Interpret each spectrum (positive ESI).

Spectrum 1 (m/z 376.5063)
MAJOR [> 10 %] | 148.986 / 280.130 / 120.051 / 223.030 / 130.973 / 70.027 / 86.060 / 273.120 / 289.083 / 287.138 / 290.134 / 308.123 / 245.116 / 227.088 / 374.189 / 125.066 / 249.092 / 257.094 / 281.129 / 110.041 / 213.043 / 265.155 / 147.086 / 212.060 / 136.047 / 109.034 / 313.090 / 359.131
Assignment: Reads as inorganic or metal-containing ion. This scan alone may not settle the call. It comes off at 4.2 min.

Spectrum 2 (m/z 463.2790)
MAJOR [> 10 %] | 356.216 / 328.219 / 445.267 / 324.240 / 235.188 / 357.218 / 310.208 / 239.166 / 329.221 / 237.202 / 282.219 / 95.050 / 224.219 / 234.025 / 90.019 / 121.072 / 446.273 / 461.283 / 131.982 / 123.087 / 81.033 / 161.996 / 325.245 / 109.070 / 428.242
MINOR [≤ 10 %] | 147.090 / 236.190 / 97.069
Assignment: Mass differences fit H2O to 445.267, H2O + NH3 to 428.242. Low-mass fragments fit 81.033 C5H5O+. It comes off at 4.5 min.

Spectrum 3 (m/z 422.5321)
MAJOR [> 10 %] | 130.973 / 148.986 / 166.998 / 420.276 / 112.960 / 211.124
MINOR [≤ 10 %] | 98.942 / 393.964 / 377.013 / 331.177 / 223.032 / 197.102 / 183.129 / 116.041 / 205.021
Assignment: Reads as inorganic or metal-containing ion. It comes off at 4.9 min.

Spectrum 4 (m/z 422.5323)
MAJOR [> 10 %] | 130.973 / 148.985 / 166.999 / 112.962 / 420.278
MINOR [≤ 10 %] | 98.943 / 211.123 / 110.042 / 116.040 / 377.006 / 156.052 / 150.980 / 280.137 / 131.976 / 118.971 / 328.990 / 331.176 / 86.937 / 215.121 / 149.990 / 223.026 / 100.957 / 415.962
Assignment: Reads as inorganic or metal-containing ion. It comes off at 4.9 min.

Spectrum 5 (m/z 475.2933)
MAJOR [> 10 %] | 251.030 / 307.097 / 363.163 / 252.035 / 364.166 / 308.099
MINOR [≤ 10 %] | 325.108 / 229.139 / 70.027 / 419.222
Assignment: Best ion formula, uncertain: C26H35N8O+. Another ion of the same compound would help confirm this. Some main peaks are unassigned, so the spectrum may be mixed. It comes off at 5.9 min.

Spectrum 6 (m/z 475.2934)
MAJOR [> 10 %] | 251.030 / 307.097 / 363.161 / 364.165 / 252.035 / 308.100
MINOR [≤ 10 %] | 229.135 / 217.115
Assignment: Best ion formula, uncertain: C26H35N8O+. Another ion of the same compound would help confirm this. Some main peaks are unassigned, so the spectrum may be mixed. It comes off at 5.9 min.

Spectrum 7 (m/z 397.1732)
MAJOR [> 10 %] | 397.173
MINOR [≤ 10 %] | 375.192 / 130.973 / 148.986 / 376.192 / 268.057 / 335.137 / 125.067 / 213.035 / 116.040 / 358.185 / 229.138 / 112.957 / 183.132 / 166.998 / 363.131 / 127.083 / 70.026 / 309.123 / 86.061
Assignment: Best ion formula, uncertain: C20H26N2NaO5+. This scan alone may not settle the call. It comes off at 4.6 min.

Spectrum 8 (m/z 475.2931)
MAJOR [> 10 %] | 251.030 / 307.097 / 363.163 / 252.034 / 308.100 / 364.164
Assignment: Best ion formula, uncertain: C26H35N8O+. Another ion of the same compound would help confirm this. Some main peaks are unassigned, so the spectrum may be mixed. It comes off at 5.7 min.

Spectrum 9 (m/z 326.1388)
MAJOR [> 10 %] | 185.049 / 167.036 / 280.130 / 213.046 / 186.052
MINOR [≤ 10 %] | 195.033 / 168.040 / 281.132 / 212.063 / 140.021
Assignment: Likely formula C19H19NO4 ([M+H]+, ion C19H20NO4+). It comes off at 4.7 min.

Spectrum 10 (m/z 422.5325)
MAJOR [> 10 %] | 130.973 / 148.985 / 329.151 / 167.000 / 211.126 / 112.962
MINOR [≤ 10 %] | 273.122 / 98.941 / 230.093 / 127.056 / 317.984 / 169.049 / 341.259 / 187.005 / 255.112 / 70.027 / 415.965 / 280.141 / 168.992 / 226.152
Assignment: Reads as inorganic or metal-containing ion. It comes off at 5.0 min.

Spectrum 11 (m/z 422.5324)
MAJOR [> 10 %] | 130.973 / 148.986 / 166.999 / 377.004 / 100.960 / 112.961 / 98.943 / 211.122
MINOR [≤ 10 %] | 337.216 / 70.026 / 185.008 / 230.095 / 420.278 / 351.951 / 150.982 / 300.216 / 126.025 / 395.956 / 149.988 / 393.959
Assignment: Reads as inorganic or metal-containing ion. It comes off at 5.0 min.

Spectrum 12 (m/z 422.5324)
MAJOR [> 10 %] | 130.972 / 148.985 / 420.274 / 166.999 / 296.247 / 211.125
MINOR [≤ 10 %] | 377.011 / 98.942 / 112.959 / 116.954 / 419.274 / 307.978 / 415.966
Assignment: Reads as inorganic or metal-containing ion. It comes off at 4.8 min.

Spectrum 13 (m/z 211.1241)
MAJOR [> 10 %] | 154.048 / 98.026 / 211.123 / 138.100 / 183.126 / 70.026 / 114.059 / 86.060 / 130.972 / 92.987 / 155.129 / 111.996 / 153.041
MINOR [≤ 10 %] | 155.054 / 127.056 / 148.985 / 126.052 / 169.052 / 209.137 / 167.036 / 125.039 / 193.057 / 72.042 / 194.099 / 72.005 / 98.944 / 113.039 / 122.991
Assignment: No confident match or formula. It comes off at 4.7 min.

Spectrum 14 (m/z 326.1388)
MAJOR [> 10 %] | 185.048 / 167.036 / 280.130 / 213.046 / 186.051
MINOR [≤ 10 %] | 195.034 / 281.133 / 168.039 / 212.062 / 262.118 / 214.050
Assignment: Likely formula C19H19NO4 ([M+H]+, ion C19H20NO4+). It comes off at 4.6 min.

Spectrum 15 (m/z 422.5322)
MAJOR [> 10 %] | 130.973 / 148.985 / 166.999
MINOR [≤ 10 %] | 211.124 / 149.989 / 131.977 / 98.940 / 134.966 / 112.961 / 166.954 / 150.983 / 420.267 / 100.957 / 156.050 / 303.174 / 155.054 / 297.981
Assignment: Reads as inorganic or metal-containing ion. It comes off at 5.0 min.

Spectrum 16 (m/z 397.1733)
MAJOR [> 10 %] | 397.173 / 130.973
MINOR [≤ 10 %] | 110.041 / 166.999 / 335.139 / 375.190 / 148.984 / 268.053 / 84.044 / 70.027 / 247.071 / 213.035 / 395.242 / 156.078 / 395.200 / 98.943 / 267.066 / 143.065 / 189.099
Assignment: Best ion formula, uncertain: C20H26N2NaO5+. This scan alone may not settle the call. It comes off at 4.6 min.

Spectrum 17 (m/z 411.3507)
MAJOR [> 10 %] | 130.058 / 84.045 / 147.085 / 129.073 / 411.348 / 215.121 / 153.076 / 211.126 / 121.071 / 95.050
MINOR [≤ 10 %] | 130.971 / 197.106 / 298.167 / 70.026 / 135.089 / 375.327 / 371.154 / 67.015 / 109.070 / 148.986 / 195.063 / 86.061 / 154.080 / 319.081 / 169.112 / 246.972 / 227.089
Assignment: Low-mass fragments fit 153.076 C5H13O5+, 86.061 C4H8NO+, 84.045 C4H6NO+. Often a marker: 84.045 (glutamate or glutamine fragment); isomers are possible. It comes off at 5.0 min.

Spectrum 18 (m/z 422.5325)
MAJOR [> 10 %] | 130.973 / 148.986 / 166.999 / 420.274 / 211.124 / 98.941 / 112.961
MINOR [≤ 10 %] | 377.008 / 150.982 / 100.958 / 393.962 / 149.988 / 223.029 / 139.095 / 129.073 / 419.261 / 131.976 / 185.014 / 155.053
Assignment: Reads as inorganic or metal-containing ion. It comes off at 4.8 min.

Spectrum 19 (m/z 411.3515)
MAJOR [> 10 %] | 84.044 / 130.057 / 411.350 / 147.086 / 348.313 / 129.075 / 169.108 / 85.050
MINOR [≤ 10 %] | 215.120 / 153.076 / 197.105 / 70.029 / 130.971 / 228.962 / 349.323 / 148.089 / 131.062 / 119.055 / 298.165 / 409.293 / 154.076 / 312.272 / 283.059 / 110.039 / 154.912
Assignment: Low-mass fragments fit 169.108 C7H13N4O+, 84.044 C4H6NO+. Often a marker: 84.044 (glutamate or glutamine fragment); isomers are possible. It comes off at 5.1 min.

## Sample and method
Organism listed for the study: Skin microbe isolates
Mass spectrometer: impact HD
Study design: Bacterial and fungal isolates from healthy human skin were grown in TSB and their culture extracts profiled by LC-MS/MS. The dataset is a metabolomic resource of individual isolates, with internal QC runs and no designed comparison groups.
Material: culture extract of skin isolate
Extract: SPE HLB, 100% MeOH elution
Medium: TSB
Setting: human skin isolate
Project: Human Skin Microbiome Isolates
Repository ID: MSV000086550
